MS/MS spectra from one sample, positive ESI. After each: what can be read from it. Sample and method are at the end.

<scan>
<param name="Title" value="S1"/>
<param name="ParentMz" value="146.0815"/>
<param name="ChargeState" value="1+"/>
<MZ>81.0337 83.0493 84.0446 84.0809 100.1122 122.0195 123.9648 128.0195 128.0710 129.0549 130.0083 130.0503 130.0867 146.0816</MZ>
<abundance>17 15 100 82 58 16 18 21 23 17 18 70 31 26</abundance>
<ann>"C5H5O+" "C5H7O+" "C4H6NO+" "C5H10N+" "" "" "" "" "C6H10NO2+" "C6H9O3+" "" "C5H8NO3+" "" "C6H12NO3+ (precursor)"</ann>
</scan>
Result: C6H12NO3+; most likely C6H11NO3 as [M+H]+. No structure assigned. Observed at 1.9 min.

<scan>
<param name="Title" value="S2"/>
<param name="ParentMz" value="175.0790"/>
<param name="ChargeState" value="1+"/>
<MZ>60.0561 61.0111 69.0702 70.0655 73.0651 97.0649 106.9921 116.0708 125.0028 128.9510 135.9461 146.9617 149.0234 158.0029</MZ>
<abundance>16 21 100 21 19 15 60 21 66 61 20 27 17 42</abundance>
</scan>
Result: Fragments with one fitting formula: 97.0649 C6H9O+, 73.0651 C4H9O+, 69.0702 C5H9+. Observed at 2.1 min.

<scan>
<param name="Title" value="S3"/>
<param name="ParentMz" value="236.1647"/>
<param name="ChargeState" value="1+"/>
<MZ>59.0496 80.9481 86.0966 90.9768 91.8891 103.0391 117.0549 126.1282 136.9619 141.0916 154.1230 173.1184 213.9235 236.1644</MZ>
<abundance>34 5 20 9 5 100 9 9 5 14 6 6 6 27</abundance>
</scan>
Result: Ion formula C14H22NO2+; adduct and structure open. A better scan would help confirm this. Much of the strong signal is not assigned to this ion. Observed at 2.2 min.

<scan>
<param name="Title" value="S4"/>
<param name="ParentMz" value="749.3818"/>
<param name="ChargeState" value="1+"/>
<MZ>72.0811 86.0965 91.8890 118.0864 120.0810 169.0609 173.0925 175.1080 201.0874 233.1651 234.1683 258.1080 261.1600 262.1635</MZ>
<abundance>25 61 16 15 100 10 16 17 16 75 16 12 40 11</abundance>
<ann>"C4H10N+" "C5H12N+" "" "C5H12NO2+" "C8H10N+" "C7H9N2O3+" "C7H13N2O3+" "C7H15N2O3+" "C8H13N2O4+" "C14H21N2O+" "" "C10H16N3O5+" "C15H21N2O2+" ""</ann>
</scan>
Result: C34H53N8O11+; most likely C34H52N8O11 as [M+H]+. No structure assigned. Likely class: Polypeptides. Observed at 2.7 min.
Chance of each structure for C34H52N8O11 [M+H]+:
CC(C)CC(NC(=O)C(N)Cc1ccccc1)C(=O)NC(C)C(=O)NC(CCC(=O)O)C(=O)NCC(=O)NCC(=O)NCC(=O)NC(C(=O)O)C(C)C (in silico) 0.11
something else 0.89

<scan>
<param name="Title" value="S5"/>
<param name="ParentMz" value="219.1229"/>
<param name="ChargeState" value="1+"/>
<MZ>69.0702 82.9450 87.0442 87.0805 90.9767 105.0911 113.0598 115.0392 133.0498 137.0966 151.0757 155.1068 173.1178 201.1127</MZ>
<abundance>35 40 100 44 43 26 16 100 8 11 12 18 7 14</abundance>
<ann>"C5H9+" "" "C4H7O2+" "C5H11O+" "" "C5H13O2+" "C6H9O2+" "C5H7O3+" "C5H9O4+" "C9H13O+" "C9H11O2+" "C9H15O2+" "C9H17O3+" "C10H17O4+"</ann>
</scan>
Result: Tentatively neopentyl glycol glutarate, CC(C)(CO)COC(=O)CCCC(=O)O (C10H18O5, [M+H]+). Observed at 2.8 min.
Chance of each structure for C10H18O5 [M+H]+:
neopentyl glycol glutarate, CC(C)(CO)COC(=O)CCCC(=O)O 0.54
5-(5-hydroxypentoxy)-5-oxopentanoic acid, O=C(O)CCCC(=O)OCCCCCO 0.07
something else 0.39

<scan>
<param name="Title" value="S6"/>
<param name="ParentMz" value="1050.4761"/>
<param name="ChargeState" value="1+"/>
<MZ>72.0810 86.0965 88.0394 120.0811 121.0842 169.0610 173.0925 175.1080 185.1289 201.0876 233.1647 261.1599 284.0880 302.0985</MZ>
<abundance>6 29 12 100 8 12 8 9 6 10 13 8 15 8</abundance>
<ann>"C4H10N+" "C5H12N+" "C3H6NO2+" "C8H10N+" "" "C7H9N2O3+" "C7H13N2O3+" "C7H15N2O3+" "C9H17N2O2+" "C8H13N2O4+" "C14H21N2O+" "C15H21N2O2+" "C11H14N3O6+" "C11H16N3O7+"</ann>
</scan>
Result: Tentative composition C45H68N11O18+. Observed at 2.9 min.

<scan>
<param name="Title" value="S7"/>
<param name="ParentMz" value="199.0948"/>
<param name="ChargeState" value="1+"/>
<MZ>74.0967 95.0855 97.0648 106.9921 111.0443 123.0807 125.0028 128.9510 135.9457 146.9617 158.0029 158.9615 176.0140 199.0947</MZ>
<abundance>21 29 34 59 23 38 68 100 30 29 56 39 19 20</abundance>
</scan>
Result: Tentative composition C8H16NaO4+. This ion alone may not settle the call. Much of the strong signal is not assigned to this ion. Observed at 3.0 min.

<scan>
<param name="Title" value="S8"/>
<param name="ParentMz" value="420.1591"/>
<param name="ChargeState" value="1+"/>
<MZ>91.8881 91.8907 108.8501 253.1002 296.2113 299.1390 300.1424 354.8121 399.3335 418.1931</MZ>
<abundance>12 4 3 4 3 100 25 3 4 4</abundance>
<ann>"" "" "" "" "" "C17H19N2O3+" "" "" "" ""</ann>
</scan>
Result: C20H26N3O5S+; most likely C20H25N3O5S as [M+H]+. No structure assigned. Observed at 3.0 min.
Chance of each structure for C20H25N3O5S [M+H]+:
Cc1ccc(O)c(OCC(=O)Nc2ccc(N3CCN(S(C)(=O)=O)CC3)cc2)c1 (in silico) 0.13
something else 0.87

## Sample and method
Organism or sample type: Homo sapiens
Mass spectrometer: Q Exactive
Study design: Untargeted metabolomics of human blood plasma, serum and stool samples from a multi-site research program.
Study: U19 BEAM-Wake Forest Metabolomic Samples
Tags: Serum, Plasma, Fecal
Repository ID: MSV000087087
